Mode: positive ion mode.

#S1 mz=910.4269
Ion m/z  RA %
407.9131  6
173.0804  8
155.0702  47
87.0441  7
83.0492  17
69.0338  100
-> By mass alone: 155.0702 C8H11O3+, 87.0441 C4H7O2+, 83.0492 C5H7O+, 69.0338 C4H5O+. RT = 365 s

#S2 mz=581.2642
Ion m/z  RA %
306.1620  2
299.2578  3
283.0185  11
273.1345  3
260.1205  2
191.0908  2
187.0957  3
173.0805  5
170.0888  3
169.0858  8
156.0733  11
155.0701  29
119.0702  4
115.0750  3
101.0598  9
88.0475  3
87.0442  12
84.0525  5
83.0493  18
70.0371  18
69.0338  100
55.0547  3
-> By mass alone: 169.0858 C9H13O3+, 155.0701 C8H11O3+, 101.0598 C5H9O2+, 87.0442 C4H7O2+, 83.0493 C5H7O+, 69.0338 C4H5O+. RT = 334 s

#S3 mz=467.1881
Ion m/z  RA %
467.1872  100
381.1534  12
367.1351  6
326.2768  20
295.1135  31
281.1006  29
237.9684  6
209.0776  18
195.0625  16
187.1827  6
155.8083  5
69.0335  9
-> C21H32NaO10+; most likely C21H32O10 as [M+Na]+. No structure assigned. RT = 353 s

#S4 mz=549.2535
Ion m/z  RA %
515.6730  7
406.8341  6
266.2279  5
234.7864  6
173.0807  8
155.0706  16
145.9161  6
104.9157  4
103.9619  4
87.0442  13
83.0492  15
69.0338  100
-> C25H41O13+; most likely C25H40O13 as [M+H]+. No structure assigned. Likely class: Carboxylic acids and derivatives. Confidence 0.71. RT = 298 s.
Peak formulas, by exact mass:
m/z 69.0338 C4H5O+
m/z 83.0492 C5H7O+
m/z 87.0442 C4H7O2+
m/z 155.0706 C8H11O3+
m/z 173.0807 C8H13O4+
Candidates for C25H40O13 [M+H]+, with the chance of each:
0.17 COC(=O)CC(C)OC(=O)CC(C)OC(=O)CC(C)OC(=O)CC(C)OC(=O)CC(C)OC(=O)CC(C)O (in silico)
0.83 other

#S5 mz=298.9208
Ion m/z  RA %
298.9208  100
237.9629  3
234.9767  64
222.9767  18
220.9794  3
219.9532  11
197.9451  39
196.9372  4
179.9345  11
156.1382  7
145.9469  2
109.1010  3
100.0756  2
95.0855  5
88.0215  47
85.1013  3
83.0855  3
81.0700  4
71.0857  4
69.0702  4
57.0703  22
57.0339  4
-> Reads as inorganic or metal-containing ion. Confidence 0.80. RT = 367 s

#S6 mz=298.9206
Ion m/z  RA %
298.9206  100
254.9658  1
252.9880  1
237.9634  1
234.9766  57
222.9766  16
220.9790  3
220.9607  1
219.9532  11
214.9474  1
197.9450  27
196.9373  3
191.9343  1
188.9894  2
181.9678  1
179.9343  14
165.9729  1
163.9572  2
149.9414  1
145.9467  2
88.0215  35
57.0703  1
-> Reads as inorganic or metal-containing ion. Confidence 0.80. RT = 338 s

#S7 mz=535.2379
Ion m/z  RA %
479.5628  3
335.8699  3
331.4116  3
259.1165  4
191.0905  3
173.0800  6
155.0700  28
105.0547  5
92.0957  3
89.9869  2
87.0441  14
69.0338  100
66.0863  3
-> [M+H]+ of C24H38O13, probably CC(O)CC(=O)OC(C)CC(=O)OC(C)CC(=O)OC(C)CC(=O)OC(C)CC(=O)OC(C)CC(=O)O. Confidence 0.73. RT = 283 s.
Peak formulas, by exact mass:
m/z 69.0338 C4H5O+
m/z 87.0441 C4H7O2+
m/z 105.0547 C4H9O3+
m/z 155.0700 C8H11O3+
m/z 173.0800 C8H13O4+
Candidates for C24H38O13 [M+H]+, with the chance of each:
0.73 CC(O)CC(=O)OC(C)CC(=O)OC(C)CC(=O)OC(C)CC(=O)OC(C)CC(=O)OC(C)CC(=O)O
0.27 other

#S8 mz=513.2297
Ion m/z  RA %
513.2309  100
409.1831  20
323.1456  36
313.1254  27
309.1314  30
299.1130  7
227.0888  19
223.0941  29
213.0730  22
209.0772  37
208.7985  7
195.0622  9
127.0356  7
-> C23H38NaO11+; most likely C23H38O11 as [M+Na]+. No structure assigned. Confidence 0.93. RT = 327 s.
Peak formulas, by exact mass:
m/z 127.0356 C4H8NaO3+
m/z 195.0622 C8H12NaO4+
m/z 213.0730 C8H14NaO5+
m/z 223.0941 C10H16NaO4+
m/z 227.0888 C9H16NaO5+
m/z 299.1130 C14H19O7+
m/z 309.1314 C14H22NaO6+
m/z 313.1254 C13H22NaO7+
m/z 323.1456 C15H24NaO6+
m/z 409.1831 C19H30NaO8+
m/z 513.2309 C23H38NaO11+ precursor

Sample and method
Source given for the study: environmental samples
Mass spectrometer: Q Exactive
Study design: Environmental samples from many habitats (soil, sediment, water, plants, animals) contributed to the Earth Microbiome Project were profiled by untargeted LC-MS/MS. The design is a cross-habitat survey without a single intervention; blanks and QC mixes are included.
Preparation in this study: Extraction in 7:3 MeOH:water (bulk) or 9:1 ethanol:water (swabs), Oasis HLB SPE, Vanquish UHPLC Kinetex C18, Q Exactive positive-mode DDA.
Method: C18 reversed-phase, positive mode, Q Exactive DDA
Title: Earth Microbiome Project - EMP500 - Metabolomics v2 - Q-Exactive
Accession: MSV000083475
